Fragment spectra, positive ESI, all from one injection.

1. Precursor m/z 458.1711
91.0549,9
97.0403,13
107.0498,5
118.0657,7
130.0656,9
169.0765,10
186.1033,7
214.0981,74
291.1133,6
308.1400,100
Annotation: Tentative composition C26H24N3O5+. Retention time: 150 s.
Peak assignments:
  308.1400: C18H18N3O2+ (loss of C8H6O3)
  214.0981: C12H12N3O+
  186.1033: C11H12N3+
  169.0765: C11H9N2+
  130.0656: C9H8N+
  118.0657: C8H8N+
  107.0498: C7H7O+
  97.0403: C4H5N2O+
  91.0549: C7H7+

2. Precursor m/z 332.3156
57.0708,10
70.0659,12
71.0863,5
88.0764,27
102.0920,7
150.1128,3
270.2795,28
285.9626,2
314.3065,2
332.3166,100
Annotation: Likely formula C19H41NO3 ([M+H]+, ion C19H42NO3+). Likely class: Organonitrogen compounds. Retention time: 164 s.
Candidates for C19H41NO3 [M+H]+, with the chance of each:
  CCCCCCCCCCCCCN(CCO)CCOCCO (in silico): 0.20
  other: 0.80
Peak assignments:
  332.3166: C19H42NO3+ (precursor)
  314.3065: C19H40NO2+ (loss of H2O)
  150.1128: C6H16NO3+ (loss of C13H26)
  102.0920: C5H12NO+
  88.0764: C4H10NO+
  71.0863: C5H11+
  70.0659: C4H8N+
  57.0708: C4H9+

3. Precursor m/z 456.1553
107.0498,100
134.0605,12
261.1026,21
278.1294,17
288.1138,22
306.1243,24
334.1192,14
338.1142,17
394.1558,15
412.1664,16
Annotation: Likely formula C26H21N3O5 ([M+H]+, ion C26H22N3O5+). Retention time: 156 s.
Candidates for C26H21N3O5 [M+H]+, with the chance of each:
  c2-hydroperoxy-coelenterazine, O=C1N2C=C(c3ccc(O)cc3)N=C(Cc3ccccc3)C2=NC1(Cc1ccc(O)cc1)OO: 0.27
  coelenterazine dioxetanone, O=C1OOC1(Cc1ccc(O)cc1)Nc1ncc(-c2ccc(O)cc2)nc1Cc1ccccc1: 0.25
  other: 0.48
Peak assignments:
  412.1664: C25H22N3O3+ (loss of CO2)
  394.1558: C25H20N3O2+ (loss of CH2O3)
  338.1142: C18H16N3O4+ (loss of C8H6O)
  288.1138: C18H14N3O+ (loss of C8H8O4)
  278.1294: C17H16N3O+ (loss of C9H6O4)
  134.0605: C8H8NO+
  107.0498: C7H7O+

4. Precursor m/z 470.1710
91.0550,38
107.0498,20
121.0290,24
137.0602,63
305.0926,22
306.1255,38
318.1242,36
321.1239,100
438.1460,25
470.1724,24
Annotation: Ion formula C27H24N3O5+; adduct and structure open. Retention time: 161 s.
Candidates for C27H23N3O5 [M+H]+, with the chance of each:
  COC(c1ccc(O)cc1)C1(O)N=C2C(Cc3ccccc3)=NC(c3ccc(O)cc3)=CN2C1=O (in silico): 0.15
  COOC1(Cc2ccc(O)cc2)N=C2C(Cc3ccccc3)=NC(c3ccc(O)cc3)=CN2C1=O: 0.03
  other: 0.82
Peak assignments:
  470.1724: C27H24N3O5+ (precursor)
  438.1460: C26H20N3O4+ (loss of CH4O)
  318.1242: C16H18N2O5+•
  306.1255: C18H16N3O2+ (loss of C9H8O3)
  137.0602: C8H9O2+
  121.0290: C7H5O2+
  107.0498: C7H7O+
  91.0550: C7H7+

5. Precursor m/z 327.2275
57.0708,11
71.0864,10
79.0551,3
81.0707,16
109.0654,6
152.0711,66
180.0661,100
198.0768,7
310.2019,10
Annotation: Likely formula C17H27NO4 ([M+NH4]+, ion C17H31N2O4+). Some main peaks are unassigned, so the spectrum may be mixed. Retention time: 162 s.

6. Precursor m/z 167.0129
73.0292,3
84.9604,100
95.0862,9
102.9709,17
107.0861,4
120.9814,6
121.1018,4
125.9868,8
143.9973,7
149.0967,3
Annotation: Likely calcium adduct ion: CaC5H7N2O2+. Retention time: 156 s.

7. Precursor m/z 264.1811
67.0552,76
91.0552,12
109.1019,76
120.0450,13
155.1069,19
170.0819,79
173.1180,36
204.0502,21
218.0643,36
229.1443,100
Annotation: Precursor loses H2O + NH3 to 229.1443, C3H9NO2 to 173.1180. Formula candidates: C12H26NO5+ (62% of fragment height). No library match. Retention time: 148 s.

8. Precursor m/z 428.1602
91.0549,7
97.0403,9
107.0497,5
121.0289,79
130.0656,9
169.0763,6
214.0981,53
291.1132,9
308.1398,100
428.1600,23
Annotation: Likely formula C25H21N3O4 ([M+H]+, ion C25H22N3O4+). Retention time: 158 s.
Peak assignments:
  428.1600: C25H22N3O4+ (precursor)
  214.0981: C12H12N3O+
  169.0763: C11H9N2+
  130.0656: C9H8N+
  121.0289: C7H5O2+
  107.0497: C7H7O+
  97.0403: C4H5N2O+
  91.0549: C7H7+

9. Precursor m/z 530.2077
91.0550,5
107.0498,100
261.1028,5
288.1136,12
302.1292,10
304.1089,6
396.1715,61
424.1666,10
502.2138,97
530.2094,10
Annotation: Low-mass fragments fit 107.0498 C7H7O+, 91.0550 C7H7+. No confident formula. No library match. Retention time: 165 s.

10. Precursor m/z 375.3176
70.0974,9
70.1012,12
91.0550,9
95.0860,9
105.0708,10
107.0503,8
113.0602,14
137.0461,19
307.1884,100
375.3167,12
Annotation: Low-mass fragments fit 113.0602 C6H9O2+, 107.0503 C7H7O+, 105.0708 C8H9+, 95.0860 C7H11+, 91.0550 C7H7+. No confident formula. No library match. Retention time: 167 s.

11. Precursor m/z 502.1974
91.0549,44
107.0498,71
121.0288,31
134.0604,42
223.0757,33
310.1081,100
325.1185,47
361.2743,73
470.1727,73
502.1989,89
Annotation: Likely formula C28H27N3O6 ([M+H]+, ion C28H28N3O6+). This scan alone may not settle the call. Retention time: 164 s.
Peak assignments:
  502.1989: C28H28N3O6+ (precursor)
  470.1727: C27H24N3O5+ (loss of CH4O)
  310.1081: C18H16NO4+ (loss of C10H12N2O2)
  223.0757: C13H9N3O+•
  134.0604: C8H8NO+
  121.0288: C7H5O2+
  107.0498: C7H7O+
  91.0549: C7H7+

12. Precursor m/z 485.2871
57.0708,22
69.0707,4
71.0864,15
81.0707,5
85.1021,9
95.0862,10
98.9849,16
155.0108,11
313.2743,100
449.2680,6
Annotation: Ion formula C22H46O9P+; adduct and structure open. Retention time: 166 s.

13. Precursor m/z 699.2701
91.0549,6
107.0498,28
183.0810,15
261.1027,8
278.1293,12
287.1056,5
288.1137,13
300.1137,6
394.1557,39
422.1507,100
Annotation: Low-mass fragments fit 107.0498 C7H7O+, 91.0549 C7H7+. No confident formula. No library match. Retention time: 164 s.

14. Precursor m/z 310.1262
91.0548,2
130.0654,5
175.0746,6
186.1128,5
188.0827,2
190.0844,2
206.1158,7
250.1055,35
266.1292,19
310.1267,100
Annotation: Low-mass fragments fit 130.0654 C9H8N+, 91.0548 C7H7+. No confident formula. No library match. Retention time: 145 s.

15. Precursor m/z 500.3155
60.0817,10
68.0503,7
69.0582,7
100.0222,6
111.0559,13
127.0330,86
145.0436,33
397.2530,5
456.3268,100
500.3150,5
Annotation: Low-mass fragments fit 111.0559 C5H7N2O+, 68.0503 C4H6N+, 60.0817 C3H10N+. Formula candidates: C25H46N3O5S+ (98% of fragment height). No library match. Retention time: 150 s.

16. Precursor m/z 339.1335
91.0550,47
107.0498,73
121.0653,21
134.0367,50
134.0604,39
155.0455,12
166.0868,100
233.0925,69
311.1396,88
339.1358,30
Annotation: Tentative composition C19H19N2O4+. This scan alone may not settle the call. Retention time: 159 s.
Peak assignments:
  339.1358: C19H19N2O4+ (precursor)
  233.0925: C12H13N2O3+ (loss of C7H6O)
  166.0868: C9H12NO2+ (loss of C10H7NO2)
  155.0455: C6H7N2O3+ (loss of C13H12O)
  134.0604: C8H8NO+
  134.0367: C8H6O2+•
  121.0653: C8H9O+
  107.0498: C7H7O+
  91.0550: C7H7+

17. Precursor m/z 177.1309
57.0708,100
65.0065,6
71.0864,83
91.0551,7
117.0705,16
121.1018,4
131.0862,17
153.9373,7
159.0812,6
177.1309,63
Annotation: Likely formula C9H20OS ([M+H]+, ion C9H21OS+). Retention time: 160 s.
Peak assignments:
  177.1309: C9H21OS+ (precursor)
  71.0864: C5H11+ (loss of C4H10OS)
  65.0065: CH5OS+ (loss of C8H16)
  57.0708: C4H9+ (loss of C5H12OS)

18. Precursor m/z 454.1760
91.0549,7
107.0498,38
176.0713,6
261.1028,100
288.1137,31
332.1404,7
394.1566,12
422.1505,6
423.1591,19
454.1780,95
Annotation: Tentative composition C27H24N3O4+. May be an in-source fragment. Retention time: 164 s.
Peak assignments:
  454.1780: C27H24N3O4+ (precursor)
  423.1591: C26H21N3O3+•
  394.1566: C25H20N3O2+ (loss of C2H4O2)
  332.1404: C20H18N3O2+ (loss of C7H6O2)
  288.1137: C18H14N3O+ (loss of C9H10O3)
  261.1028: C17H13N2O+ (loss of C10H11NO3)
  176.0713: C10H10NO2+
  107.0498: C7H7O+
  91.0549: C7H7+

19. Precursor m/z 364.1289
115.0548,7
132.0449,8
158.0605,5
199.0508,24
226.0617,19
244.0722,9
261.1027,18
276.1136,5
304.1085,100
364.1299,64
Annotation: Tentative composition C20H18N3O4+. This scan alone may not settle the call. Retention time: 160 s.

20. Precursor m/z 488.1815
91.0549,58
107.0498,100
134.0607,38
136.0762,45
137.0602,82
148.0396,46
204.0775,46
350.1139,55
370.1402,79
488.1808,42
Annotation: Tentative composition C27H26N3O6+. Retention time: 155 s.
Peak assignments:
  488.1808: C27H26N3O6+ (precursor)
  204.0775: C10H10N3O2+
  148.0396: C8H6NO2+
  137.0602: C8H9O2+
  136.0762: C8H10NO+
  134.0607: C8H8NO+
  107.0498: C7H7O+
  91.0549: C7H7+

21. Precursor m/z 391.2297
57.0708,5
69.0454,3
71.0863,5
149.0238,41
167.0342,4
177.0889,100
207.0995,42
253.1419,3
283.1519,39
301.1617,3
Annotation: Likely Hexa(methoxymethyl)melamine, COCN(COC)c1nc(N(COC)COC)nc(N(COC)COC)n1 (C15H30N6O6, [M+H]+). Likely class: Organonitrogen compounds. Retention time: 157 s.
Candidates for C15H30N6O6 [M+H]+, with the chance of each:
  Hexa(methoxymethyl)melamine, COCN(COC)c1nc(N(COC)COC)nc(N(COC)COC)n1: 0.78
  other: 0.22
Peak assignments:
  167.0342: C8H7O4+
  149.0238: C8H5O3+
  71.0863: C5H11+
  57.0708: C4H9+

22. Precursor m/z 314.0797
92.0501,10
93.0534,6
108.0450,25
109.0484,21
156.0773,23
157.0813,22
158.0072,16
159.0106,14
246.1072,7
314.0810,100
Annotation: Low-mass fragments fit 156.0773 C6H10N3O2+, 108.0450 C6H6NO+, 92.0501 C6H6N+. No confident formula. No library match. Retention time: 152 s.

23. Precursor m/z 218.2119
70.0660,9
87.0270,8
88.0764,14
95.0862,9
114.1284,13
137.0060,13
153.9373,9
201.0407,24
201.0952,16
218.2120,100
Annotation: Tentative composition C12H28NO2+. This scan alone may not settle the call. Retention time: 148 s.

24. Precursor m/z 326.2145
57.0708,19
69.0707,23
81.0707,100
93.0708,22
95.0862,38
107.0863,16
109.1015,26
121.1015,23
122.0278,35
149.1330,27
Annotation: Tentatively S-farnesylcysteine, CC(C)=CCCC(C)=CCCC(C)=CCSCC(N)C(=O)O (C18H31NO2S, [M+H]+). Likely class: Prenol lipids. Retention time: 167 s.
Candidates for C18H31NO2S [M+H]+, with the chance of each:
  S-farnesylcysteine, CC(C)=CCCC(C)=CCCC(C)=CCSCC(N)C(=O)O: 0.69
  CC(C)=CCCC(C)=CCCC(C)=CCNC(CS)C(=O)O: 0.08
  other: 0.23
Peak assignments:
  149.1330: C11H17+ (loss of C7H15NO2S)
  122.0278: C3H8NO2S+
  121.1015: C9H13+
  109.1015: C8H13+
  107.0863: C8H11+
  95.0862: C7H11+
  93.0708: C7H9+
  81.0707: C6H9+
  69.0707: C5H9+
  57.0708: C4H9+

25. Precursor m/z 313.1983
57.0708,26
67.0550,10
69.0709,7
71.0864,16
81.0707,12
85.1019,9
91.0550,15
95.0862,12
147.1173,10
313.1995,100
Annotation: Likely formula C15H30O5 ([M+Na]+, ion C15H30NaO5+). Another ion of the same compound would help confirm this. Retention time: 161 s.
Peak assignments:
  313.1995: C15H30NaO5+ (precursor)
  147.1173: C11H15+ (loss of C4H15NaO5)
  95.0862: C7H11+
  91.0550: C7H7+
  85.1019: C6H13+
  81.0707: C6H9+
  71.0864: C5H11+
  69.0709: C5H9+
  67.0550: C5H7+
  57.0708: C4H9+

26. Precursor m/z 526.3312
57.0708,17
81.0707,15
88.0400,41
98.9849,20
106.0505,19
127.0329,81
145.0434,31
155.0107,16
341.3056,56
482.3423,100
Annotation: Low-mass fragments fit 106.0505 C3H8NO3+, 88.0400 C3H6NO2+, 81.0707 C6H9+, 57.0708 C4H9+. Formula candidates: C27H48N3O5S+ (91% of fragment height). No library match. Retention time: 153 s.

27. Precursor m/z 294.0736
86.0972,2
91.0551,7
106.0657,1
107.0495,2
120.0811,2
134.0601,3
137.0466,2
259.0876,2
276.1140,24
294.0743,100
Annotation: Low-mass fragments fit 137.0466 C5H5N4O+, 120.0811 C8H10N+, 107.0495 C7H7O+, 106.0657 C7H8N+, 91.0551 C7H7+, 86.0972 C5H12N+. Commonly read as 91.0551 (benzyl or tropylium), though other structures fit. No confident formula. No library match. Retention time: 145 s.

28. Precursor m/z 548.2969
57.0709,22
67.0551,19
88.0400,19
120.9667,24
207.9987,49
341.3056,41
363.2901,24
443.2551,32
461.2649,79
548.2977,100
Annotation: Ion formula C24H48NNaO9P+; adduct and structure open. Likely class: Glycerophospholipids. Retention time: 166 s.
Peak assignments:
  548.2977: C24H48NNaO9P+ (precursor)
  443.2551: C21H41NaO6P+ (loss of C3H7NO3)
  207.9987: C3H8NNaO6P+
  88.0400: C3H6NO2+
  67.0551: C5H7+
  57.0709: C4H9+

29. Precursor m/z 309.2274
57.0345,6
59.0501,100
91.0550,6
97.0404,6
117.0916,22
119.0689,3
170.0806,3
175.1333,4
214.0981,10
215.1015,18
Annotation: Likely formula C15H32O6 ([M+H]+, ion C15H33O6+). This scan alone may not settle the call. Retention time: 148 s.
Candidates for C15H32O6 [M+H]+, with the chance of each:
  PPG (5), CC(O)COC(C)COC(C)COC(C)COC(C)CO: 0.30
  CC(O)COC(C)COCC(C)OCC(C)OCC(C)O: 0.19
  CC(O)COCC(C)OC(C)COCC(C)OC(C)CO: 0.04
  other: 0.47
Peak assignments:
  117.0916: C6H13O2+ (loss of C9H20O4)
  91.0550: C7H7+
  59.0501: C3H7O+
  57.0345: C3H5O+

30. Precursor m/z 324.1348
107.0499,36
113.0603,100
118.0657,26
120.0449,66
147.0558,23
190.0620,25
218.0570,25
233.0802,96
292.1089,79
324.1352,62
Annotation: Ion formula C18H18N3O3+; adduct and structure open. This scan alone may not settle the call. Retention time: 146 s.
Peak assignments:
  324.1352: C18H18N3O3+ (precursor)
  292.1089: C17H14N3O2+ (loss of CH4O)
  233.0802: C11H11N3O3+•
  218.0570: C10H8N3O3+ (loss of C8H10)
  190.0620: C9H8N3O2+ (loss of C9H10O)
  147.0558: C8H7N2O+ (loss of C10H11NO2)
  120.0449: C7H6NO+
  118.0657: C8H8N+
  113.0603: C6H9O2+
  107.0499: C7H7O+

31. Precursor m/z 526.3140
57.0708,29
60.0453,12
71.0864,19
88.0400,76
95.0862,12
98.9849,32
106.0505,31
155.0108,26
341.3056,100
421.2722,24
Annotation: Ion formula C24H49NO9P+; adduct and structure open. Retention time: 157 s.
Peak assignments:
  421.2722: C21H42O6P+ (loss of C3H7NO3)
  155.0108: C3H8O5P+
  106.0505: C3H8NO3+
  98.9849: H4O4P+
  95.0862: C7H11+
  88.0400: C3H6NO2+
  71.0864: C5H11+
  60.0453: C2H6NO+
  57.0708: C4H9+

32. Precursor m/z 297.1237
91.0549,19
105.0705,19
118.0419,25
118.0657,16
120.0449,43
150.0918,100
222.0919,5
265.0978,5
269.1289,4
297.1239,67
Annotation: Likely formula C17H16N2O3 ([M+H]+, ion C17H17N2O3+). Retention time: 147 s.
Peak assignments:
  297.1239: C17H17N2O3+ (precursor)
  265.0978: C16H13N2O2+ (loss of CH4O)
  222.0919: C15H12NO+ (loss of C2H5NO2)
  150.0918: C9H12NO+ (loss of C8H5NO2)
  120.0449: C7H6NO+ (loss of C10H11NO2)
  118.0657: C8H8N+ (loss of C9H9NO3)
  118.0419: C8H6O+•
  105.0705: C8H9+ (loss of C9H8N2O3)
  91.0549: C7H7+

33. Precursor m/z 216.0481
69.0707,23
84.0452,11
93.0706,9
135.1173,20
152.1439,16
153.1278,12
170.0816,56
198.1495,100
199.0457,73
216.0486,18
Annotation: Ion formula C12H10NOS+; adduct and structure open. Some main peaks are unassigned, so the spectrum may be mixed. Retention time: 148 s.

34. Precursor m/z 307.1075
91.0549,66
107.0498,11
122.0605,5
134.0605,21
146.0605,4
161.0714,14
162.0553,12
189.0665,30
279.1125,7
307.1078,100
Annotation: Formula candidates: C18H15N2O3+ (87% of fragment height). The first would be C18H14N2O3 as [M+H]+. Under C18H15N2O3+: assigned ions: 189.0665 C10H9N2O2+, 162.0553 C9H8NO2+, 161.0714 C9H9N2O+, 146.0605 C9H8NO+, 134.0605 C8H8NO+, 122.0605 C7H8NO+, 107.0498 C7H7O+, 91.0549 C7H7+. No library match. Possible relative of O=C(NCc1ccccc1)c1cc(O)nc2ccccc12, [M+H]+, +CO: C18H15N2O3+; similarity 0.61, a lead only. Retention time: 162 s.

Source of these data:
Source: Mus musculus
Mass spectrometer: Q Exactive Plus
Study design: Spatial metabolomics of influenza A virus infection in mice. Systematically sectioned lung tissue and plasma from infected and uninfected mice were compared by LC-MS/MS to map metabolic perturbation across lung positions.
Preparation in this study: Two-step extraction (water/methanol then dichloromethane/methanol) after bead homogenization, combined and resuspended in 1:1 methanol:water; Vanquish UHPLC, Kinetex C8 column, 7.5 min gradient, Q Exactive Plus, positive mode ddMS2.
Health: healthy
Treatment: uninfected control
Latitude and longitude as deposited: 35.19 N, 97.44 W
Method: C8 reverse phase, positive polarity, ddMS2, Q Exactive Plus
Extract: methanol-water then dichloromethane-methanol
Material: lung tissue
Study: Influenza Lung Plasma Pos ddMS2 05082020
